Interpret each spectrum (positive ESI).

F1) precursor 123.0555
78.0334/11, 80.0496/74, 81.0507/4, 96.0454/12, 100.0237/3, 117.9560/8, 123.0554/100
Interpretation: Likely Nicotinamide, NC(=O)c1cccnc1 (C6H6N2O, [M+H]+). Class: Pyridines and derivatives. Eluted at 14 s.
Peak formulas, by exact mass: 78.0334: C5H4N+; 80.0496: C5H6N+; 96.0454: C5H6NO+; 123.0554: precursor
Ranked candidates for C6H6N2O [M+H]+: Nicotinamide, NC(=O)c1cccnc1 (89%); something else (11%)

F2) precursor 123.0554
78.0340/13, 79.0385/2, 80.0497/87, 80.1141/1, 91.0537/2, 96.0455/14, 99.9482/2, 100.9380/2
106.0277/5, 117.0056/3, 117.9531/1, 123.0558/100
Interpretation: Likely Nicotinamide, NC(=O)c1cccnc1 (C6H6N2O, [M+H]+). Class: Pyridines and derivatives. Eluted at 15 s.
Peak formulas, by exact mass: 78.0340: C5H4N+; 80.0497: C5H6N+; 96.0455: C5H6NO+; 106.0277: C6H4NO+; 123.0558: precursor
Ranked candidates for C6H6N2O [M+H]+: Nicotinamide, NC(=O)c1cccnc1 (89%); something else (11%)

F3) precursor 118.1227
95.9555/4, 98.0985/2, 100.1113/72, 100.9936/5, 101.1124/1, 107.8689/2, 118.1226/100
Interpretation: [M+H]+ of C6H15NO; best candidate, uncertain: N,N-Diethylethanolamine, CCN(CC)CCO. Eluted at 18 s.
Peak formulas, by exact mass: 100.1113: C6H14N+; 118.1226: precursor
Ranked candidates for C6H15NO [M+H]+: N,N-Diethylethanolamine, CCN(CC)CCO (52%); something else (48%)

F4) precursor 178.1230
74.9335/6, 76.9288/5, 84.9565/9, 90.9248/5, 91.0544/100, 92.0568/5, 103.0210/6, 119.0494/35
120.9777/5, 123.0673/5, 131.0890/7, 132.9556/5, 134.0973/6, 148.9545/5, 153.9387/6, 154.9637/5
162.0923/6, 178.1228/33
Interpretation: Precursor loses C3H9N to 119.0494. Formula candidates: C11H16NO+ 0.31. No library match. Eluted at 18 s.

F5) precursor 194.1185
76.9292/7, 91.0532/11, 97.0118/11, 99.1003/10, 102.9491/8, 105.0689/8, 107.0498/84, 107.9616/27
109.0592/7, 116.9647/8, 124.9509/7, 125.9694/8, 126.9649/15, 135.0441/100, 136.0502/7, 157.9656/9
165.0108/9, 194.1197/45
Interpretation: Precursor loses C3H9N to 135.0441. Formula candidates: C11H16NO2+ 0.19. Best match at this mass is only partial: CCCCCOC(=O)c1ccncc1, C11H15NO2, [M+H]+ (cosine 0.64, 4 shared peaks). Eluted at 18 s.

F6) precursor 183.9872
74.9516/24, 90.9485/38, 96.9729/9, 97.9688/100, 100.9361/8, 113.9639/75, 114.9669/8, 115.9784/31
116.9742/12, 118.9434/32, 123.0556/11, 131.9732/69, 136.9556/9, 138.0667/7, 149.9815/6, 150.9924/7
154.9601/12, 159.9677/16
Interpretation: Reads as inorganic or metal-containing ion. Eluted at 19 s.

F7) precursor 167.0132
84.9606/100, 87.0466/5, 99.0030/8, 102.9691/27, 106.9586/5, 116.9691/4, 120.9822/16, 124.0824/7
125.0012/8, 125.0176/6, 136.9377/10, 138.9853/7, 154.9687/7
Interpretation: Reads as inorganic or metal-containing ion. Eluted at 21 s.

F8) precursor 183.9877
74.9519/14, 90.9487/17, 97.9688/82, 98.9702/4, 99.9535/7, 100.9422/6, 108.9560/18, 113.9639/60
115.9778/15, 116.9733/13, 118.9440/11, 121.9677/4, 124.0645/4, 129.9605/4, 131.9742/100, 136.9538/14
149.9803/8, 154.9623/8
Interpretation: Reads as inorganic or metal-containing ion. Eluted at 21 s.

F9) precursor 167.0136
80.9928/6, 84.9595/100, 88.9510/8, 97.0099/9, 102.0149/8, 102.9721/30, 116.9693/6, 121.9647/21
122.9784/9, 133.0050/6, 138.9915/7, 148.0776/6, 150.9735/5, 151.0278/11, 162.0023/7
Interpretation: Reads as inorganic or metal-containing ion. A better scan would help confirm this. Eluted at 22 s.

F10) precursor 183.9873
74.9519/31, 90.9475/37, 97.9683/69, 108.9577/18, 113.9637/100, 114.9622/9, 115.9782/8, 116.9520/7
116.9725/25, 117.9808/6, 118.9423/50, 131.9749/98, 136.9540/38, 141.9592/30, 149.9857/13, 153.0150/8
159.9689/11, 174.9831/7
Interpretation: Reads as inorganic or metal-containing ion. Eluted at 22 s.

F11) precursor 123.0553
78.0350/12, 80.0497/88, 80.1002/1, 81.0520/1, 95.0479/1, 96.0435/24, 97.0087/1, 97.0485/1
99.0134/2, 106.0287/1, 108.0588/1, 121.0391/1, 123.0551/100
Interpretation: Likely Nicotinamide, NC(=O)c1cccnc1 (C6H6N2O, [M+H]+). Class: Pyridines and derivatives. Eluted at 23 s.
Peak formulas, by exact mass: 78.0350: C5H4N+; 80.0497: C5H6N+; 96.0435: C5H6NO+; 123.0551: precursor
Ranked candidates for C6H6N2O [M+H]+: Nicotinamide, NC(=O)c1cccnc1 (90%); something else (10%)

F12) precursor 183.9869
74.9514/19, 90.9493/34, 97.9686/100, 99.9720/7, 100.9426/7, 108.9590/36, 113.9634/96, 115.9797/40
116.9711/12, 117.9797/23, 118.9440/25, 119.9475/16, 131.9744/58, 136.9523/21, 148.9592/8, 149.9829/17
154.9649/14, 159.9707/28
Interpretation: Reads as inorganic or metal-containing ion. Eluted at 24 s.

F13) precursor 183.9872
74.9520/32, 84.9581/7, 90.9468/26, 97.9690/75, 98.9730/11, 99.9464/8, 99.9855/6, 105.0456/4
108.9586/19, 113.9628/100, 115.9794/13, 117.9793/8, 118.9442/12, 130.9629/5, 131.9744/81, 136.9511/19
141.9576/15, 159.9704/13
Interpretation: Reads as inorganic or metal-containing ion. Eluted at 25 s.

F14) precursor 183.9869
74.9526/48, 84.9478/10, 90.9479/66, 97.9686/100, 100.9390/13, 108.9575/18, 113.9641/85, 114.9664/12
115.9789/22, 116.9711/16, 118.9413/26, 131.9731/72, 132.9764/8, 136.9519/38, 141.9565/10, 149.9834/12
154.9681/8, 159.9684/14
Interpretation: Reads as inorganic or metal-containing ion. Eluted at 26 s.

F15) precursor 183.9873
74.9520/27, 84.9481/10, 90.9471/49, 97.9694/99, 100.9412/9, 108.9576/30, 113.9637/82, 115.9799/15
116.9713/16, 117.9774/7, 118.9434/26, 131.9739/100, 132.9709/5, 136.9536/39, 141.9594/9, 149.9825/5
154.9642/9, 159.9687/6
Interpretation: Reads as inorganic or metal-containing ion. Eluted at 28 s.

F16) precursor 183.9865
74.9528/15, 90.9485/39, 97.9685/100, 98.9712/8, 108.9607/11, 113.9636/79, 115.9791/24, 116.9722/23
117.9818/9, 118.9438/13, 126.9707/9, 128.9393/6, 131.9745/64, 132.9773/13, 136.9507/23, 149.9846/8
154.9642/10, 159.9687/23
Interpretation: Reads as inorganic or metal-containing ion. Eluted at 29 s.

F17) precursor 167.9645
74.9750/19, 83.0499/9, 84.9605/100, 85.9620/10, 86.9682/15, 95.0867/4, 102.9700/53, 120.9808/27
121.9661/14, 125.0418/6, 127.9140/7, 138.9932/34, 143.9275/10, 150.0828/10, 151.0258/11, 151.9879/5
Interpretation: Reads as inorganic or metal-containing ion. Eluted at 30 s.

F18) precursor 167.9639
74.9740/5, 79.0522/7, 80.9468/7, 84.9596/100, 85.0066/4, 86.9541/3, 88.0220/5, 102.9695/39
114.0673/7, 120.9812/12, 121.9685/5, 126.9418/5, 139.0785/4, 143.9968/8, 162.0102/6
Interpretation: Reads as inorganic or metal-containing ion. Eluted at 31 s.

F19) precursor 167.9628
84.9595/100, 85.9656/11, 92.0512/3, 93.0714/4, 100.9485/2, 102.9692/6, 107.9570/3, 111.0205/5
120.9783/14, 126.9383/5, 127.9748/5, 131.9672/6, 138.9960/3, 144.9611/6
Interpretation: Reads as inorganic or metal-containing ion. A better scan would help confirm this. Eluted at 32 s.

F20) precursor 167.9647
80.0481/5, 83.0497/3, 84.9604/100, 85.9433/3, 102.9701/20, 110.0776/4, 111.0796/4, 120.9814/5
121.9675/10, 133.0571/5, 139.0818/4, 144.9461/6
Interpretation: Reads as inorganic or metal-containing ion. A better scan would help confirm this. Eluted at 34 s.

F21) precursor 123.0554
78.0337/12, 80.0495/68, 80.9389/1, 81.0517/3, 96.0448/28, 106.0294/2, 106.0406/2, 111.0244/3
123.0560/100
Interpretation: Likely Nicotinamide, NC(=O)c1cccnc1 (C6H6N2O, [M+H]+). Eluted at 35 s.
Peak formulas, by exact mass: 78.0337: C5H4N+; 80.0495: C5H6N+; 96.0448: C5H6NO+; 123.0560: precursor
Ranked candidates for C6H6N2O [M+H]+: Nicotinamide, NC(=O)c1cccnc1 (90%); something else (10%)

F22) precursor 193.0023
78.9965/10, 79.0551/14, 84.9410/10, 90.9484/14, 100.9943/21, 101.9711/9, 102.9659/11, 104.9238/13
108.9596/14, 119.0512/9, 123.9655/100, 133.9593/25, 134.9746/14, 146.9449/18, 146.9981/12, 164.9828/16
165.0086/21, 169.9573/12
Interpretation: Precursor loses CO to 165.0086, CH2O2 to 146.9981. No confident formula. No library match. Eluted at 35 s.

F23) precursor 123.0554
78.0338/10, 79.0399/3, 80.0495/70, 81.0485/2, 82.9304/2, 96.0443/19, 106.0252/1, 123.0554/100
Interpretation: Likely Nicotinamide, NC(=O)c1cccnc1 (C6H6N2O, [M+H]+). Eluted at 36 s.
Peak formulas, by exact mass: 78.0338: C5H4N+; 80.0495: C5H6N+; 96.0443: C5H6NO+; 123.0554: precursor
Ranked candidates for C6H6N2O [M+H]+: Nicotinamide, NC(=O)c1cccnc1 (90%); something else (10%)

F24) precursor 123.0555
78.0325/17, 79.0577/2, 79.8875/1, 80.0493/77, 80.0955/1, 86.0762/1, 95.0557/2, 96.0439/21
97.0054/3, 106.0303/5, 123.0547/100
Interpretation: Likely Nicotinamide, NC(=O)c1cccnc1 (C6H6N2O, [M+H]+). Eluted at 38 s.
Peak formulas, by exact mass: 78.0325: C5H4N+; 80.0493: C5H6N+; 96.0439: C5H6NO+; 106.0303: C6H4NO+; 123.0547: precursor
Ranked candidates for C6H6N2O [M+H]+: Nicotinamide, NC(=O)c1cccnc1 (89%); something else (11%)

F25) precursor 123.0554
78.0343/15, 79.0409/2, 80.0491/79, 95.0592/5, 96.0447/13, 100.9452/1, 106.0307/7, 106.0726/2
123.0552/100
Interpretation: Likely Nicotinamide, NC(=O)c1cccnc1 (C6H6N2O, [M+H]+). Class: Pyridines and derivatives. Eluted at 38 s.
Peak formulas, by exact mass: 78.0343: C5H4N+; 80.0491: C5H6N+; 95.0592: C5H7N2+; 96.0447: C5H6NO+; 123.0552: precursor
Ranked candidates for C6H6N2O [M+H]+: Nicotinamide, NC(=O)c1cccnc1 (89%); something else (11%)

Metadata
Mass spectrometer: maXis
This injection: run type: blank
Study: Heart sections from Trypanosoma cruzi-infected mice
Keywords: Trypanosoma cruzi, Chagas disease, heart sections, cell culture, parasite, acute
